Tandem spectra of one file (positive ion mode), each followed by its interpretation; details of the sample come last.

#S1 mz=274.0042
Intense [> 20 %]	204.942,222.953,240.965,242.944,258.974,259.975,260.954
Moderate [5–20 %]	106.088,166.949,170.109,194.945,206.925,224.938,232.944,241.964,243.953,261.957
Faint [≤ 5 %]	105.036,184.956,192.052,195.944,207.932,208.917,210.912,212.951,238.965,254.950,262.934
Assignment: Likely inorganic or metal-containing ion. Observed at 467 s.

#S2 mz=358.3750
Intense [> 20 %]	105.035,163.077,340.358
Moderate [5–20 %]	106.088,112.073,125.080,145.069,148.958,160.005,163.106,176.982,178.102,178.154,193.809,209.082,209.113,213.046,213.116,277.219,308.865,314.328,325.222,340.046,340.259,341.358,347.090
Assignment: By mass alone: 106.088 C4H12NO2+. Observed at 622 s.

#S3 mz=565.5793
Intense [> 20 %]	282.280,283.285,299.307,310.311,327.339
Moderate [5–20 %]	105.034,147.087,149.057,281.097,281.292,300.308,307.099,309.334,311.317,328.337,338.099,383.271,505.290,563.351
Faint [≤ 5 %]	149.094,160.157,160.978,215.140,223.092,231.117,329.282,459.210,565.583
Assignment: Formula candidates: C35H73N4O+ (score 0.08, explains 72%). Observed at 665 s.

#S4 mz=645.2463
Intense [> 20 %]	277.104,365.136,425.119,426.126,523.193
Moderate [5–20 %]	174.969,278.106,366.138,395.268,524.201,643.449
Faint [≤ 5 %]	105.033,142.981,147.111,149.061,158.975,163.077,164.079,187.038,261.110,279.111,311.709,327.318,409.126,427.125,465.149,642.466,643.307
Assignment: Unassigned. Observed at 677 s.

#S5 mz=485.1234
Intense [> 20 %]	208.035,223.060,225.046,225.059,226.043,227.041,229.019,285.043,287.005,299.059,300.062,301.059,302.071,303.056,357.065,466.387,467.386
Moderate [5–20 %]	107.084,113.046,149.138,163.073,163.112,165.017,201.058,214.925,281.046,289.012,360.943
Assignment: By mass alone: 149.138 C5H17N4O+. Formula candidates: C20H25N2O10S+ (score 0.08, explains 93%). Observed at 698 s.

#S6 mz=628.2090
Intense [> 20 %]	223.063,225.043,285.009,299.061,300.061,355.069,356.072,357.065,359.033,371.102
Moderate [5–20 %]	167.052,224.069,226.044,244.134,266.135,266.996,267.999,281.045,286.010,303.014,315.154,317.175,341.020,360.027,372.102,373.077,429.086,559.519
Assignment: Likely siloxane background ion. A better scan would help confirm this. Observed at 744 s.

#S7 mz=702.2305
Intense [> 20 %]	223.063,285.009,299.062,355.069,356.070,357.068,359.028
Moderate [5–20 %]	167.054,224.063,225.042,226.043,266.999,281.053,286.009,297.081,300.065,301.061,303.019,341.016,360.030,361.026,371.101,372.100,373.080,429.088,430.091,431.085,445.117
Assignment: Likely siloxane background ion. Observed at 774 s.

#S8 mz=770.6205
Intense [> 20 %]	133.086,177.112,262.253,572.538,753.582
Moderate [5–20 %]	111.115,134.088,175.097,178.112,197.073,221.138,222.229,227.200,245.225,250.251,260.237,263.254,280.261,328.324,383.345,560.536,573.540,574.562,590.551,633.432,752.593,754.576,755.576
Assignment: Probably HexCer 38:2;O3, C44H83NO9, as [M+H]+. Observed at 793 s.
Peaks:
- 754.576: C43H80NO9+ (loss of CH4)
- 753.582: C44H81O9+ (loss of NH3)
- 590.551: C38H72NO3+
- 574.562: C38H72NO2+
- 572.538: C38H70NO2+
- 560.536: C37H70NO2+
- 328.324: C20H42NO2+
- 280.261: C18H34NO+
- 262.253: C18H32N+
- 260.237: C18H30N+
- 250.251: C17H32N+
- 245.225: C18H29+
- 227.200: C14H27O2+
- 175.097: C8H15O4+
- 111.115: C8H15+

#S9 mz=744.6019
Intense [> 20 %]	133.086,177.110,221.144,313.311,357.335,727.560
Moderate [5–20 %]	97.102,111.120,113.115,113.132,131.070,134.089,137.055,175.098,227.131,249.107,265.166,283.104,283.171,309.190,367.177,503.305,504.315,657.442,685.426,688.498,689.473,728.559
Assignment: By mass alone: 113.132 C8H17+, 97.102 C7H13+. Formula candidates: C42H82NO9+ (score 0.26, explains 81%). Observed at 794 s.

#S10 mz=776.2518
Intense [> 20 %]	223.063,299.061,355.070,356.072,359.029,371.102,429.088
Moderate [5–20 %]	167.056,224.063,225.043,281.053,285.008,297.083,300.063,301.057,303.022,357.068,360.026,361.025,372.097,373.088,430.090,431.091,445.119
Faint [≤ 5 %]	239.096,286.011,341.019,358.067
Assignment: Likely siloxane background ion. Observed at 805 s.

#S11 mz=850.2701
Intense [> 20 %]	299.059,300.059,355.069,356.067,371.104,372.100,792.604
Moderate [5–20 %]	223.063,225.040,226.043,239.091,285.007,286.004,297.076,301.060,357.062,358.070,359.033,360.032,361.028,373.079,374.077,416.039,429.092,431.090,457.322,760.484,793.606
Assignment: Likely siloxane background ion. Observed at 811 s.

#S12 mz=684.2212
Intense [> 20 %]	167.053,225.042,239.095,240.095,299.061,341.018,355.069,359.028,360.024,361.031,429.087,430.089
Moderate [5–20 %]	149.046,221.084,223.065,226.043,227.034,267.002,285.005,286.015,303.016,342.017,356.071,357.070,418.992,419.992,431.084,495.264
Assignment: Likely siloxane background ion. Observed at 817 s.

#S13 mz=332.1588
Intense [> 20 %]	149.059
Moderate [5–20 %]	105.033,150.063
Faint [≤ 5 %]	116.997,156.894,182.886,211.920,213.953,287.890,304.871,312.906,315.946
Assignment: Formula candidates: C17H22N3O4+ (score 0.12, explains 63%). Observed at 1067 s.

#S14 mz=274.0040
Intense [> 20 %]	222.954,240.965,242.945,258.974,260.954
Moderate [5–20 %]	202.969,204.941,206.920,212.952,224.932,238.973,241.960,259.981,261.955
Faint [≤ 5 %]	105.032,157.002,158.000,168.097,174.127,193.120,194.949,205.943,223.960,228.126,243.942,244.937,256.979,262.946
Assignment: Likely inorganic or metal-containing ion. Observed at 1078 s.

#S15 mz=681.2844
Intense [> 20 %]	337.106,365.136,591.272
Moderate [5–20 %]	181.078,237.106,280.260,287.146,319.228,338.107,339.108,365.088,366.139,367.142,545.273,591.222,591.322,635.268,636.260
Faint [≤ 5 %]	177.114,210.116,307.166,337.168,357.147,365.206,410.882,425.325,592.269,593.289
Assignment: Formula candidates: C27H45N4O16+ (score 0.14, explains 96%). Observed at 1144 s.

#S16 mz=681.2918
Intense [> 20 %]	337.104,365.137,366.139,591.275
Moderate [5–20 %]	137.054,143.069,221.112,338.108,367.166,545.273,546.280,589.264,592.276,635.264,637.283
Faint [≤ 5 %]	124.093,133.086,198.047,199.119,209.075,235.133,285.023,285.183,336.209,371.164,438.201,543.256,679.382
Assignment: Unknown. Observed at 1145 s.

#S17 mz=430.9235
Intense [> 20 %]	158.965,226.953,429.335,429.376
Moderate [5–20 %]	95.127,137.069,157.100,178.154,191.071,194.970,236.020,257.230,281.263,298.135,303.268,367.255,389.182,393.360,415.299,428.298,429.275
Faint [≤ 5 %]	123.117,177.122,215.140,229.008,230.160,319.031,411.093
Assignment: Likely inorganic or metal-containing ion. A better scan would help confirm this. Observed at 1210 s.

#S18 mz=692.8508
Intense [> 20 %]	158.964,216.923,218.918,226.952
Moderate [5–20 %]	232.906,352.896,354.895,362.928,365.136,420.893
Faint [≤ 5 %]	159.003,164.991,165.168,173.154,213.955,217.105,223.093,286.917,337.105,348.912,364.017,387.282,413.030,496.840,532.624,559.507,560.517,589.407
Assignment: Likely inorganic or metal-containing ion. Observed at 1220 s.

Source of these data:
Species named by the depositors: Colostethus panamansis
Instrument: maXis
Setting: ventral skin
Medium: R2A broth
Extract: ethyl acetate
Study: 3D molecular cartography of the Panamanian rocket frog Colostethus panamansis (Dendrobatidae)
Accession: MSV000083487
